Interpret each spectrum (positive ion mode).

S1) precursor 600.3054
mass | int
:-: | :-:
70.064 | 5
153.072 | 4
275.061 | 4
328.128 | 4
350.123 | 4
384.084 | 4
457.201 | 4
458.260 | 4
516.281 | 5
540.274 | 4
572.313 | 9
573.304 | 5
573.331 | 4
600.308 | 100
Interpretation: Neutral losses: CO to 572.313. Low-mass fragments fit 70.064 C4H8N+. tR 1.4 min.

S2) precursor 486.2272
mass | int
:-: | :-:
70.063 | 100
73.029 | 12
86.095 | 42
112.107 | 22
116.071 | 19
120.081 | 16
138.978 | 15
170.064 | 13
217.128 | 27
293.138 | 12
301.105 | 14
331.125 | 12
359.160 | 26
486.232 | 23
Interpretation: Low-mass fragments fit 116.071 C5H10NO2+, 86.095 C5H12N+, 73.029 C3H5O2+, 70.063 C4H8N+. tR 1.4 min.

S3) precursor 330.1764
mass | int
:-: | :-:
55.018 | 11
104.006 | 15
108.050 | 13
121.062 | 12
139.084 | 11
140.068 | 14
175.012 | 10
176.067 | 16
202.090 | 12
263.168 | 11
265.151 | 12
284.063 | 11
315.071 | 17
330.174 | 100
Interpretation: Best ion formula, uncertain: C16H25N3NaO3+. Another ion of the same compound would help confirm this. Confidence 0.69. tR 1.4 min.
Peak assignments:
- 55.018 = C3H3O+
- 139.084 = C5H12N2NaO+
- 140.068 = C5H11NNaO2+
- 176.067 = C8H11NNaO2+
- 330.174 = C16H25N3NaO3+ precursor

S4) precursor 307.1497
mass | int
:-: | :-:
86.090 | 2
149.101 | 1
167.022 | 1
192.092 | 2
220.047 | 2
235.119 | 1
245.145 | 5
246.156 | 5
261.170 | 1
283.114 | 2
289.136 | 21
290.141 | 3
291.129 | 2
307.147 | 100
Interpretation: Tentative formulas, best first: C12H23N2O7+, score 0.32; C13H27N2O2S2+, score 0.12. tR 1.7 min.

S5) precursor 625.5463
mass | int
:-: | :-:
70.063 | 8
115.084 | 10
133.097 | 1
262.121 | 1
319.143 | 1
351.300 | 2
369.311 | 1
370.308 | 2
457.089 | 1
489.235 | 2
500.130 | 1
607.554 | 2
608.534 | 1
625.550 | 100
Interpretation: Best ion formula, uncertain: C37H73N2O5+. tR 2.0 min.

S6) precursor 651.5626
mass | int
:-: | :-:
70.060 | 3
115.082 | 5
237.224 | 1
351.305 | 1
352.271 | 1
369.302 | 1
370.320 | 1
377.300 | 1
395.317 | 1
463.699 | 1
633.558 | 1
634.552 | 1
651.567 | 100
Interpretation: Ion C39H75N2O5+, likely [M+H]+ of C39H74N2O5; structure open. tR 2.0 min.

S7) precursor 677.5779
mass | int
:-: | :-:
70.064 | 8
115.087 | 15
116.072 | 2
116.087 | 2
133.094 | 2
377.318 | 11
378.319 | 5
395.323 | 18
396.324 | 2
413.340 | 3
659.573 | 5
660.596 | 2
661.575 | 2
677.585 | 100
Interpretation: Tentatively CCCCCCCCC=CCCCCCCCC(=O)OC(C=CCCCCCCCC)CCCCCCC(=O)NC(CCCN)C(=O)O or a related isomer (C41H76N2O5, [M+H]+). Confidence 0.52. tR 2.2 min.
Ranked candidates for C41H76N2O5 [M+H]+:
- 0.33 CCCCCCCCC=CCCCCCCCC(=O)OC(C=CCCCCCCCC)CCCCCCC(=O)NC(CCCN)C(=O)O
- 0.67 not listed
Peak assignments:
- 70.064 = C4H8N+
- 115.087 = C5H11N2O+
- 116.072 = C5H10NO2+
- 377.318 = C23H41N2O2+
- 378.319 = C20H44NO5+
- 395.323 = C23H43N2O3+
- 413.340 = C23H45N2O4+
- 659.573 = C41H75N2O4+ (loss of H2O)
- 677.585 = C41H77N2O5+ precursor

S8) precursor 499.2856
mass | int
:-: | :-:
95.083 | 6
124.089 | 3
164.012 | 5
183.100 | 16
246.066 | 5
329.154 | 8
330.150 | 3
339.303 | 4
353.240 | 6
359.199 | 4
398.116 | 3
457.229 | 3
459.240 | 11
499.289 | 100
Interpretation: The ion is C24H44NaO9+. A better scan would help confirm this. tR 2.3 min.

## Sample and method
Source: Antarctic bacteria
Acquired on: Agilent QTOF
Sample metadata: treatment: untreated control; medium: CGA
Title: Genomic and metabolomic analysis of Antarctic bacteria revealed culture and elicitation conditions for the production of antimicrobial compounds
